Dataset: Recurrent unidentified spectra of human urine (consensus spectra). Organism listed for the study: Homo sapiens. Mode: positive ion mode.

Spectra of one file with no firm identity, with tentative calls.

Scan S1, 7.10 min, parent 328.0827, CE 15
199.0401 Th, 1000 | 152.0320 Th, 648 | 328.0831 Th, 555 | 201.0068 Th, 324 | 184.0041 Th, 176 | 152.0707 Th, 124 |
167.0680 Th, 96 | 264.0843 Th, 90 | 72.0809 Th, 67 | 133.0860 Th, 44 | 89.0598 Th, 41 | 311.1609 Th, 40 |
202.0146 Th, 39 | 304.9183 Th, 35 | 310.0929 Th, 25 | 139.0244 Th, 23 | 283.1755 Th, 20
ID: Losses from the precursor: C5H7NO3 to 199.0401. Fragments with one fitting formula: 72.0809 C4H10N+. Formula: undetermined. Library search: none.

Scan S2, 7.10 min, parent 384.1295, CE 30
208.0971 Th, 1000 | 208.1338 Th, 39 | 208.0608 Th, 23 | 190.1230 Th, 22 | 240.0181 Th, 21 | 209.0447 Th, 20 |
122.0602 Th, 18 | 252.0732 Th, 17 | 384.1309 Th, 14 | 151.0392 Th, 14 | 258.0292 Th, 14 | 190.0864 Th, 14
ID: Losses from the precursor: C6H8O6 to 208.0971. Best ion formula, uncertain: C17H22NO9+. A better scan would help confirm this. Estimated probability 0.78.

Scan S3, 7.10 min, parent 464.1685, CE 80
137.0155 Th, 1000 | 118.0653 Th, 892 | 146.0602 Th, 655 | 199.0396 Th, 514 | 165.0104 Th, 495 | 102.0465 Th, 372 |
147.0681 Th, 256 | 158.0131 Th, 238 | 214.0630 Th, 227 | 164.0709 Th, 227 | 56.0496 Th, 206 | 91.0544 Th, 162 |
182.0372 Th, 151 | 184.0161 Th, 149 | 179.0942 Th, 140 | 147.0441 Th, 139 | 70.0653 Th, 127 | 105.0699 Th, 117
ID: Formula candidates: C19H31NO10P+, score 0.86. Under C19H31NO10P+: fragments: 214.0630 C9H13NO3P+, 199.0396 C12H7O3+, 184.0161 C7H7NO3P+, 164.0709 C9H10NO2+, 147.0441 C9H7O2+, 91.0544 C7H7+. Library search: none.

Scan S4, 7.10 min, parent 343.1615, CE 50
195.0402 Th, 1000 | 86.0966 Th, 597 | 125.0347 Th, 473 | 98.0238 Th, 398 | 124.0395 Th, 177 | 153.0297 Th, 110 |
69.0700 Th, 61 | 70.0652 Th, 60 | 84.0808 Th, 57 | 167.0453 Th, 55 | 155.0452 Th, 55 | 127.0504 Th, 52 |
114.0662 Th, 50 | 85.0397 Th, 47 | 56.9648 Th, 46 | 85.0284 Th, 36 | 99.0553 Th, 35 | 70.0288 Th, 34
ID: Ion C14H23N4O6+, likely [M+H]+ of C14H22N4O6; structure open. Estimated probability 0.88.

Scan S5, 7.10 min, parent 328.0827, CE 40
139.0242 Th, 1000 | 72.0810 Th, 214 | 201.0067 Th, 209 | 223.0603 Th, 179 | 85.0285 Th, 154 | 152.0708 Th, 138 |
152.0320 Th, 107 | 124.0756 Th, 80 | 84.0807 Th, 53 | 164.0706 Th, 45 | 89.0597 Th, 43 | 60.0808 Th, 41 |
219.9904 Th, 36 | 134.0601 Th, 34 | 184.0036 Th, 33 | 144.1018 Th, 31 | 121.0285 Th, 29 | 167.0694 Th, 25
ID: Fragments with one fitting formula: 124.0756 C7H10NO+, 85.0285 C4H5O2+, 72.0810 C4H10N+. Often a marker: 85.0285 (the acylcarnitine marker); isomers are possible. Formula candidates: C17H14NO6+, score 0.23. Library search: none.

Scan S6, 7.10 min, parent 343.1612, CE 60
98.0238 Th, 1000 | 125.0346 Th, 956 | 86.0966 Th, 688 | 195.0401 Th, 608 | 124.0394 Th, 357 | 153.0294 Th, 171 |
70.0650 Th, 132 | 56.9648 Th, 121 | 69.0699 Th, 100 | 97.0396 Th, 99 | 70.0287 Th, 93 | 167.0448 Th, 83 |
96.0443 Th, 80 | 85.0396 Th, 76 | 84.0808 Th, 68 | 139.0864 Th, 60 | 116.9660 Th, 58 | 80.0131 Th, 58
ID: Assigned ions: 195.0401 C8H7N2O4+, 125.0346 C5H5N2O2+, 98.0238 C4H4NO2+, 86.0966 C5H12N+. Ion C14H23N4O6+, likely [M+H]+ of C14H22N4O6; structure open. Estimated probability 0.86.

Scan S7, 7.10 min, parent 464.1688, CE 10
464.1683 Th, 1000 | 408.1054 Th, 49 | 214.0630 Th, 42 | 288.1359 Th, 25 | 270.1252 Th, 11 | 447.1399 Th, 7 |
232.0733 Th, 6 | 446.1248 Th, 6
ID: Losses from the precursor: C4H8 to 408.1054, C6H8O6 to 288.1359. Formula candidates: C24H27NNaO7+, score 0.68; C19H31NO10P+, score 0.28. If right, neutral C24H27NO7, [M+Na]+. Under C24H27NNaO7+: main product ions: 408.1054 C20H19NNaO7+, 214.0630 C14H9NNa+. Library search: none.

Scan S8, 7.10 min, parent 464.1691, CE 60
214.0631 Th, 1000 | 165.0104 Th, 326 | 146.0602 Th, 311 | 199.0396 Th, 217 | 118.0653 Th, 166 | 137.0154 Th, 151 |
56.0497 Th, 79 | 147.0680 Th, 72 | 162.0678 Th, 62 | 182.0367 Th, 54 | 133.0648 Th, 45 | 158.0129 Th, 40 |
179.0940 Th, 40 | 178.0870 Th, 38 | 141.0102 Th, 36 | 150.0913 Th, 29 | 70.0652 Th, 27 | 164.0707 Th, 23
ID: Formula candidates: C19H31NO10P+, score 0.63. Under C19H31NO10P+: fragments: 214.0631 C9H13NO3P+, 146.0602 C9H8NO+. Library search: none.

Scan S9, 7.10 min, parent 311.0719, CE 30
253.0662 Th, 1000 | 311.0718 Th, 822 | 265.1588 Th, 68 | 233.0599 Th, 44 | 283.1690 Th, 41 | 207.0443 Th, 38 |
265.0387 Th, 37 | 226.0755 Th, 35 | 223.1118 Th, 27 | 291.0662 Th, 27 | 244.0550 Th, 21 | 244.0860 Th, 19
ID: Formula candidates: C18H12FO4+, score 0.28. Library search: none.

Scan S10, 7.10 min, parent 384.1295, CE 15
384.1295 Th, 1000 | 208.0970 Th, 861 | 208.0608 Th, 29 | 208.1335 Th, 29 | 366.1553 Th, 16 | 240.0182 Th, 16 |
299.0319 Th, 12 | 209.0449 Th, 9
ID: Losses from the precursor: C6H8O6 to 208.0970. Ion C17H22NO9+, likely [M+H]+ of C17H21NO9; structure open. A better scan would help confirm this. Estimated probability 0.74.

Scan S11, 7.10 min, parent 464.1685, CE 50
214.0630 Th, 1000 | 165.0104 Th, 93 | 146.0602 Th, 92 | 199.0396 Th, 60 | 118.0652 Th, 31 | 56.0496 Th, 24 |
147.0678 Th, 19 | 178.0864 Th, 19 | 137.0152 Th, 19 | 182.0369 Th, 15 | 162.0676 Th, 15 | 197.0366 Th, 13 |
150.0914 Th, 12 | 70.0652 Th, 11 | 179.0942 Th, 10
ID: Formula candidates: C19H31NO10P+, score 0.88; C21H31KNO8+, score 0.08. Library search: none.

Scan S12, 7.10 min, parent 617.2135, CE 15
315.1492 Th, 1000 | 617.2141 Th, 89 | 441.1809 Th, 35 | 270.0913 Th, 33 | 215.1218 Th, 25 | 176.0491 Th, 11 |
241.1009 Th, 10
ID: Formula candidates: C25H37N4O12S+, score 0.15. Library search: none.

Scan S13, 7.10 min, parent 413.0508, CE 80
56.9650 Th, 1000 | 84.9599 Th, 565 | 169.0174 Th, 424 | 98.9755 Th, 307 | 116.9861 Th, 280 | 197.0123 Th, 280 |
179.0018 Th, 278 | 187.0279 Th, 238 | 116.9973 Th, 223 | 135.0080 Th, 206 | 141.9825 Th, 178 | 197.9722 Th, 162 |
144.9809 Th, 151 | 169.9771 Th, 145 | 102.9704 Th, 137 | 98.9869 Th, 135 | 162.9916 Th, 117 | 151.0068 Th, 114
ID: Likely calcium adduct ion: CaC14H17N2O10+. Estimated probability 0.58.

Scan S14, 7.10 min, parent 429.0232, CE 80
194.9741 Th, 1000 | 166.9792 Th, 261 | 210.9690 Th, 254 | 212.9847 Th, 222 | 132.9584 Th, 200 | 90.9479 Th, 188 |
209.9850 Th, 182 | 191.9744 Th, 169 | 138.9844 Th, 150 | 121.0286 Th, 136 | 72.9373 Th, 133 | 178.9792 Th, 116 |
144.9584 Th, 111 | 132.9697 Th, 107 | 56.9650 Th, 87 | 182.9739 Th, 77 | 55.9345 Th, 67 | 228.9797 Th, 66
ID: Reads as inorganic or metal-containing ion. Estimated probability 0.80.

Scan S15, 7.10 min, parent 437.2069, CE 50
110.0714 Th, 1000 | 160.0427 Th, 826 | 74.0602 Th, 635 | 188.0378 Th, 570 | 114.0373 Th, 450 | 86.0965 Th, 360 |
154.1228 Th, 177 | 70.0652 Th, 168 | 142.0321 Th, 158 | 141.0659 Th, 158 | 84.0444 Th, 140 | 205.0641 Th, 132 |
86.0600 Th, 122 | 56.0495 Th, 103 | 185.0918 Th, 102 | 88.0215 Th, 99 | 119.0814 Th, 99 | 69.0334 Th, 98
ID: Main product ions: 160.0427 C6H10NO2S+, 110.0714 C5H8N3+, 74.0602 C3H8NO+. Ion C17H33N4O7S+, likely [M+H]+ of C17H32N4O7S; structure open. Estimated probability 0.71.

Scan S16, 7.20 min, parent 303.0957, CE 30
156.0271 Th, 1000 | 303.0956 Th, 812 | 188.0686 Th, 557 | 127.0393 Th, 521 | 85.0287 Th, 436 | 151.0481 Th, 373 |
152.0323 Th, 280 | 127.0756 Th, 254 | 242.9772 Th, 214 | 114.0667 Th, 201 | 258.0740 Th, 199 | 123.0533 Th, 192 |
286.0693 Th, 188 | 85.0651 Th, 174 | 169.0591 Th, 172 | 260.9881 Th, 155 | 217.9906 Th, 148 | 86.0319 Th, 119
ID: Losses from the precursor: NH3 to 286.0693, CH3NO to 258.0740. Peaks explained: 188.0686 C9H11NNaO2+, 156.0271 C4H7NNaO4+, 127.0393 C6H7O3+, 85.0287 C4H5O2+. [M+Na]+ of C13H16N2O5; a weak lead is beta-aspartyl-phenylalanine, NC(CC(=O)NC(Cc1ccccc1)C(=O)O)C(=O)O or something close to it. Estimated probability 0.51.
Chance of each structure for C13H16N2O5 [M+Na]+: 11% beta-aspartyl-phenylalanine, NC(CC(=O)NC(Cc1ccccc1)C(=O)O)C(=O)O; 4% Asp-Phe, NC(CC(=O)O)C(=O)NC(Cc1ccccc1)C(=O)O; 85% not listed

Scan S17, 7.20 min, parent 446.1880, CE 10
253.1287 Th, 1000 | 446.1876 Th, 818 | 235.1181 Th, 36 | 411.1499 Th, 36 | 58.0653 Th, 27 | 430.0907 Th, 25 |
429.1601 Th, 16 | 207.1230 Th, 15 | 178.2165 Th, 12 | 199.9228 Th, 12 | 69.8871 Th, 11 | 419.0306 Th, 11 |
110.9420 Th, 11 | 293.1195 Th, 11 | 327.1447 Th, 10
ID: Formula candidates: C16H32NO13+, score 0.59. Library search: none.

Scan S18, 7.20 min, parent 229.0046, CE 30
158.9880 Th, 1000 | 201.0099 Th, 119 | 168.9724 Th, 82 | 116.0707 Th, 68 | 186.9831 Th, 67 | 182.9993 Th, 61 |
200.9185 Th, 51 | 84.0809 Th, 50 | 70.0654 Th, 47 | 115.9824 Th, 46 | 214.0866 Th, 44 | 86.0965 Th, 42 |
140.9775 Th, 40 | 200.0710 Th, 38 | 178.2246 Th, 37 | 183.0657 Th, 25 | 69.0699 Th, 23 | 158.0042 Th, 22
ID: Losses from the precursor: CO to 201.0099. Formula: undetermined. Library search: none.

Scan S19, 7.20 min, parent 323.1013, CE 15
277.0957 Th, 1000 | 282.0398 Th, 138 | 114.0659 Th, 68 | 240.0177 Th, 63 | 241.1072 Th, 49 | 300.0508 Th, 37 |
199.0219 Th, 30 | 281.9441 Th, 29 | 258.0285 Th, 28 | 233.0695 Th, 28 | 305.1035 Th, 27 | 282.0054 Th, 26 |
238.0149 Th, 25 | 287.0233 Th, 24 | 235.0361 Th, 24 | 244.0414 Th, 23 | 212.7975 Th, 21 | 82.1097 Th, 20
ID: Reads as metal adduct ion. A better scan would help confirm this. Estimated probability 0.64.

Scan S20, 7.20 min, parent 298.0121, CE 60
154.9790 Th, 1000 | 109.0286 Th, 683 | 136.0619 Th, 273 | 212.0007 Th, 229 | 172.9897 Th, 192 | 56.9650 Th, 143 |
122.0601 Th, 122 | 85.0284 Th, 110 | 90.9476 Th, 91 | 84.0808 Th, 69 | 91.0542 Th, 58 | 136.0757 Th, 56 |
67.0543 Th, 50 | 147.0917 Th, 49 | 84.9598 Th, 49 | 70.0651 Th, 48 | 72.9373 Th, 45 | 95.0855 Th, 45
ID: Fragments with one fitting formula: 122.0601 C7H8NO+, 109.0286 C6H5O2+, 85.0284 C4H5O2+. Formula: undetermined. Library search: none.

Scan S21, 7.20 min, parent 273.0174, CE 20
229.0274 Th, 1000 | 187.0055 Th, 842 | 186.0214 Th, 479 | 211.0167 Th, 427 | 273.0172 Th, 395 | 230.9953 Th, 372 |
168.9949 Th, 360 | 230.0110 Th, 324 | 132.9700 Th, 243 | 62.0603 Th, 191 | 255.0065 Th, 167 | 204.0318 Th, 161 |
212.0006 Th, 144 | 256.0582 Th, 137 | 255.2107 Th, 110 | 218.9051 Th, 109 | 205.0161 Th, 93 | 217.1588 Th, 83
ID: Likely iron adduct ion: FeC8H13N2O5+. Estimated probability 0.88.

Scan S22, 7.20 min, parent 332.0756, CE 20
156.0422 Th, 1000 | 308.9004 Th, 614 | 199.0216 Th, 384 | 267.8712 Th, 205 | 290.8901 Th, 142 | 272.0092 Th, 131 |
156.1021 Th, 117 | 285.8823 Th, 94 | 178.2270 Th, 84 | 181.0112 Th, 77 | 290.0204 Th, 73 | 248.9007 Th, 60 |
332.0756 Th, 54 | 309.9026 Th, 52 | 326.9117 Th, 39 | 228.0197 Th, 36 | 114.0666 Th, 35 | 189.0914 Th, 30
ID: Losses from the precursor: C6H8O6 to 156.0422. Formula: undetermined. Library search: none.

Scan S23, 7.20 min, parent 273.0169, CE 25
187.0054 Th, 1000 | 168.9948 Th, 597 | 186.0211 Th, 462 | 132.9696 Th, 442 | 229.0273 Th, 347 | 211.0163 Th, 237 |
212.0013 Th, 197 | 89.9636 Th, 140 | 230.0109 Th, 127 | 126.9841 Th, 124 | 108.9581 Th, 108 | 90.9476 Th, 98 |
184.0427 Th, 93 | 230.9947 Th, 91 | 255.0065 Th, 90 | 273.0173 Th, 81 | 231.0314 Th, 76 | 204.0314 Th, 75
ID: Likely iron adduct ion: FeC8H13N2O5+. Estimated probability 0.88.

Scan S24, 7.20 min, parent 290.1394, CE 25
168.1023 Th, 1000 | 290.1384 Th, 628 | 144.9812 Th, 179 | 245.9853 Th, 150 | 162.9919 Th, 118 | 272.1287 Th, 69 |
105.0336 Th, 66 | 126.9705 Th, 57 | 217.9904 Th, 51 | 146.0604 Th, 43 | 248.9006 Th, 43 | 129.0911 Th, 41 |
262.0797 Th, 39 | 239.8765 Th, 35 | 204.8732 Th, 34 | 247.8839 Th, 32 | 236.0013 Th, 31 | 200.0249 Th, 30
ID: Formula candidates: C16H20NO4+, score 0.74. If right, neutral C16H19NO4, [M+H]+. Under C16H20NO4+: fragments: 272.1287 C16H18NO3+, 168.1023 C9H14NO2+. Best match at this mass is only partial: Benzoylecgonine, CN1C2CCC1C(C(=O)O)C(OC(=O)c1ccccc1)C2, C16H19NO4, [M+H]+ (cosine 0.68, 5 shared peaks).

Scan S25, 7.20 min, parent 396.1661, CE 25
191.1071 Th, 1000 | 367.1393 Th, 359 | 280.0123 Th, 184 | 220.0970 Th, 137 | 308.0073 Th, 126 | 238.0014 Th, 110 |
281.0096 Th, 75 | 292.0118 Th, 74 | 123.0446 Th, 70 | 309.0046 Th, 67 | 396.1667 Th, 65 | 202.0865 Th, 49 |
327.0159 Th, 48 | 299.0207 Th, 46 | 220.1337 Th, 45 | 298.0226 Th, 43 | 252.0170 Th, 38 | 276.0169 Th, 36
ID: Fragments with one fitting formula: 123.0446 C7H7O2+. Formula candidates: C19H26NO8+, score 0.25. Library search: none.
